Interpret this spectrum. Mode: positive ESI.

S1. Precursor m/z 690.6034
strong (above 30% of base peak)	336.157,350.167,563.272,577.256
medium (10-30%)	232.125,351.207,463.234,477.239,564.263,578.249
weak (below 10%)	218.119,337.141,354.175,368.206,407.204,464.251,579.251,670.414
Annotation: Ion formula probably C43H80NO5+. Much of the strong signal is not assigned to this ion. Eluted at 968 s.

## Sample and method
Source: Fungi
Mass spectrometer: amaZon X
Preparation in this study: Crude extracts of fungal strains in pure culture analysed by UPLC-ESI-MS/MS on an amaZon X ion trap.
This injection: setting: root endosphere isolate; method: UPLC-ESI-MS/MS, amaZon X; material: crude extract of pure fungal culture
Project: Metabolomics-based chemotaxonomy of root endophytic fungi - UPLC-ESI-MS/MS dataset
